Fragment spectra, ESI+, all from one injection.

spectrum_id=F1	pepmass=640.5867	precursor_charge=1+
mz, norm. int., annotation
605.5502, 100, 
341.3047, 55, 
195.0361, 51, 
339.2893, 50, C21H39O3+
95.0860, 36, C7H11+
116.9683, 33, 
81.0705, 32, C6H9+
71.0862, 27, C5H11+
57.0707, 24, C4H9+
83.0861, 23, C6H11+
69.0706, 23, C5H9+
606.5535, 22, 
109.1014, 20, C8H13+
97.1016, 19, C7H13+
67.0550, 18, C5H7+
85.1019, 16, C6H13+
60.0451, 11, 
121.1015, 10, C9H13+
313.2750, 9, C19H37O3+
92.0208, 9, 
123.1169, 9, C9H15+
622.6162, 8, 
107.0861, 8, C8H11+
264.2683, 4, 
55.0550, 4, C4H7+
93.0704, 4, 
135.1168, 4, 
342.3087, 4, 
Result: Composition C39H78NO5+; not identified further. Class: Glycerolipids. RT 987 s.

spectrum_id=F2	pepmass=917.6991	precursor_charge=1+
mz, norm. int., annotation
917.6977, 100, precursor
605.5410, 44, 
604.5371, 39, C41H73K+•
95.0860, 18, C7H11+
81.0705, 16, C6H9+
603.5312, 14, 
69.0706, 13, C5H9+
67.0549, 13, C5H7+
83.0861, 11, C6H11+
606.5444, 8, 
121.1014, 8, C9H13+
97.1016, 7, C7H13+
93.0705, 7, C7H9+
135.1172, 6, C10H15+
79.0548, 6, C6H7+
109.1016, 6, C8H13+
96.0897, 5, 
84.0895, 4, 
101.9686, 4, 
111.1172, 4, C8H15+
266.2566, 4, 
92.0247, 3, 
107.0860, 3, C8H11+
602.5217, 3, 
71.0863, 3, C5H11+
82.0738, 3, 
195.0368, 3, 
617.5099, 3, 
Result: Composition C57H98KO6+; not identified further. Class: Glycerolipids. This ion alone may not settle the call. RT 1080 s.

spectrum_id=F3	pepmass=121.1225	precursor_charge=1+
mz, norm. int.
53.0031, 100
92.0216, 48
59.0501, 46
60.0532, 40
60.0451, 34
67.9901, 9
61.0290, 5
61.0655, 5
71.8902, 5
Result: Low-mass fragments fit 61.0655 C3H9O+. Formula: undetermined. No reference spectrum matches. RT 1089 s.

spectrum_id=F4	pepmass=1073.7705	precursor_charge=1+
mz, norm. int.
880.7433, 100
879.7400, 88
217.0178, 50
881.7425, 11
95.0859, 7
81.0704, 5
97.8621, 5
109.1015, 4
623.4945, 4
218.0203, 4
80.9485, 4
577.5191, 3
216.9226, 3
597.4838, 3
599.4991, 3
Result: Low-mass fragments fit 95.0859 C7H11+, 81.0704 C6H9+. Formula: undetermined. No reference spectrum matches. RT 1120 s.

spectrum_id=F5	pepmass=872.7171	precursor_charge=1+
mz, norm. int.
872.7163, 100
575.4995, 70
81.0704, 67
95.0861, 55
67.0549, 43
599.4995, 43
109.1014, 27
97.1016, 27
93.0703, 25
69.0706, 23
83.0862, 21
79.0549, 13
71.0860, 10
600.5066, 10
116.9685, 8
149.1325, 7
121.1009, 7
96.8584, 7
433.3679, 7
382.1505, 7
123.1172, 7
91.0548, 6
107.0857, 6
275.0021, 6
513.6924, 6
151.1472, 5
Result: Low-mass fragments fit 149.1325 C11H17+, 123.1172 C9H15+, 109.1014 C8H13+, 107.0857 C8H11+, 97.1016 C7H13+, 95.0861 C7H11+, 93.0703 C7H9+, 91.0548 C7H7+, 83.0862 C6H11+, 81.0704 C6H9+, 79.0549 C6H7+, 71.0860 C5H11+, 69.0706 C5H9+, 67.0549 C5H7+. Formula: undetermined. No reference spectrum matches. RT 1135 s.

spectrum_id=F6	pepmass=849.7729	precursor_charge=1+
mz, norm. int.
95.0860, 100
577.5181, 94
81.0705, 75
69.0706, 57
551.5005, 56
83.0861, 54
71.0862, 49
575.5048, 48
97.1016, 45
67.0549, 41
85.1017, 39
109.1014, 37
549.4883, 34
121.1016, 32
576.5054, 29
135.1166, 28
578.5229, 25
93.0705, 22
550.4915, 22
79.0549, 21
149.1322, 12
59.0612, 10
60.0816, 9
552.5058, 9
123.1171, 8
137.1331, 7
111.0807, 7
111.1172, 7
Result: Best ion formula, uncertain: C53H102NO6+. RT 1169 s.

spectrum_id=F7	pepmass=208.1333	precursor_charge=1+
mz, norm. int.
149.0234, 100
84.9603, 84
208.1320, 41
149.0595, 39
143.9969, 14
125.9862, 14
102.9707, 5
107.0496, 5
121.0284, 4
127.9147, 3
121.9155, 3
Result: Best ion formula, uncertain: C12H18NO2+. Some main peaks are unassigned, so the spectrum may be mixed. RT 1327 s.

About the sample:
MS platform: Q-Exactive MS
Study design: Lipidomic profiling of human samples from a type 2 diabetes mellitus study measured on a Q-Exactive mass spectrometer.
Sample: run type: pooled QC
Title: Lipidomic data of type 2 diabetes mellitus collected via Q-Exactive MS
